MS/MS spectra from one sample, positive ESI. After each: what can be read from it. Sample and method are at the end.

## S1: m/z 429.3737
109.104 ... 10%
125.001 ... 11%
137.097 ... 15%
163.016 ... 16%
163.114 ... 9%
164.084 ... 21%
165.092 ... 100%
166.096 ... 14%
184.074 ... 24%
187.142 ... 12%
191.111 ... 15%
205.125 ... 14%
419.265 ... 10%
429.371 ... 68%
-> Low-mass fragments fit 163.114 C11H15O+. Formula candidates: C29H49O2+ (score 0.37, explains 37%). It comes off at 12.7 min.

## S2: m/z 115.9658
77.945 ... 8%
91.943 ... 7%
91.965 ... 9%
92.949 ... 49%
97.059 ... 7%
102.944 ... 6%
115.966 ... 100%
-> Reads as inorganic or metal-containing ion. It comes off at 12.7 min.

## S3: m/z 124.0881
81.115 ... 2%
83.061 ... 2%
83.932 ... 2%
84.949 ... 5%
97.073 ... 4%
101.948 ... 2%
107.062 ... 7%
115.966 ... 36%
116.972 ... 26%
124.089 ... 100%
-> Losses from the precursor: NH3 to 107.062. Low-mass fragments fit 83.061 C4H7N2+. It comes off at 12.7 min.

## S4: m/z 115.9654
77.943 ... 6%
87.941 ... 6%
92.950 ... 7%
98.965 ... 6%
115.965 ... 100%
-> Reads as inorganic or metal-containing ion. It comes off at 12.7 min.

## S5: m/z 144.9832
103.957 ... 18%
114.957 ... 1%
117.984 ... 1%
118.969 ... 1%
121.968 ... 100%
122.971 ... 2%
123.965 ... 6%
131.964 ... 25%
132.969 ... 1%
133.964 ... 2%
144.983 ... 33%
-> Tentative composition C5H2N2NaS+. This scan alone may not settle the call. Much of the strong signal is not assigned to this ion. It comes off at 12.7 min.

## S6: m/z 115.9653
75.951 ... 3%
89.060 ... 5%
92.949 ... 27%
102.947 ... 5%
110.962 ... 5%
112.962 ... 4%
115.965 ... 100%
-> Reads as inorganic or metal-containing ion. This scan alone may not settle the call. It comes off at 12.7 min.

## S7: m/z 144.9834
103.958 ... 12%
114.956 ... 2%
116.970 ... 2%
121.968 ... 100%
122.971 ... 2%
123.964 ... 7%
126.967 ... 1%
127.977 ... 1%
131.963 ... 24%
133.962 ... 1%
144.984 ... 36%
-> Tentative composition C5H2N2NaS+. This scan alone may not settle the call. Much of the strong signal is not assigned to this ion. It comes off at 12.8 min.

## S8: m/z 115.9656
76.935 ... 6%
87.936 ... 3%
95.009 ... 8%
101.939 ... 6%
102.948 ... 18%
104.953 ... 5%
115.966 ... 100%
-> Reads as inorganic or metal-containing ion. It comes off at 12.8 min.

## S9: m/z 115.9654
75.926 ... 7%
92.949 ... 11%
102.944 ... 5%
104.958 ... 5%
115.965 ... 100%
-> Reads as inorganic or metal-containing ion. It comes off at 12.8 min.

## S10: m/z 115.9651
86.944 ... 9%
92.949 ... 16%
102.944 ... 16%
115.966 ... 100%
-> Reads as inorganic or metal-containing ion. This scan alone may not settle the call. It comes off at 12.8 min.

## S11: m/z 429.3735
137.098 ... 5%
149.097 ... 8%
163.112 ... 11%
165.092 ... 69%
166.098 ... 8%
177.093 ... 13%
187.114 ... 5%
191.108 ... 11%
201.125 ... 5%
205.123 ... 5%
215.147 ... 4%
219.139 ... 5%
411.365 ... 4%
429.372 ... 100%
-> Formula candidates: C29H49O2+ (score 0.92, explains 67%). Assuming C29H49O2+: fragments: 411.365 C29H47O+, 219.139 C14H19O2+, 191.108 C12H15O2+, 187.114 C13H15O+, 177.093 C11H13O2+, 165.092 C10H13O2+, 163.112 C11H15O+, 149.097 C10H13O+, 137.098 C9H13O+. It comes off at 12.9 min.

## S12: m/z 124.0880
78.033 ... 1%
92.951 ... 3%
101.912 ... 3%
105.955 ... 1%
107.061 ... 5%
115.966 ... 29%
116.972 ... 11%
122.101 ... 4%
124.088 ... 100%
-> Losses from the precursor: NH3 to 107.061. Low-mass fragments fit 107.061 C6H7N2+. It comes off at 13.0 min.

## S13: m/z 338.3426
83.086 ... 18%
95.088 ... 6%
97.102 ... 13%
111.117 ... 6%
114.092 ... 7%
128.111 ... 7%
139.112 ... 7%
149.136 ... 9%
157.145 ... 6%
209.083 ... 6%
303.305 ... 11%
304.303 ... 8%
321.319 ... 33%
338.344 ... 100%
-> Likely the lipid FA 22:1 amide (C22H43NO, [M+H]+). It comes off at 13.0 min.

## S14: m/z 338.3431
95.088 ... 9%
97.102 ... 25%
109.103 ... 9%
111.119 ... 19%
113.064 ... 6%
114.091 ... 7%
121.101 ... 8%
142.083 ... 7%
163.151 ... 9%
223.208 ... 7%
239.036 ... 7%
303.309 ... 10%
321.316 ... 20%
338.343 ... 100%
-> A weak lead: FA 22:1 amide, C22H43NO, [M+H]+. It comes off at 13.1 min.

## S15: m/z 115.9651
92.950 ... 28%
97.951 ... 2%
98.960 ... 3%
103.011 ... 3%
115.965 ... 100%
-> Reads as inorganic or metal-containing ion. It comes off at 13.1 min.

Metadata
Organism or sample type: Mus musculus
Acquired on: maXis 4G
Preparation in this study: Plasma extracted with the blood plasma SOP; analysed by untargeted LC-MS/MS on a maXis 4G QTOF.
Run details: group: germ-free mouse
Study: Nobel twin study blood plasma
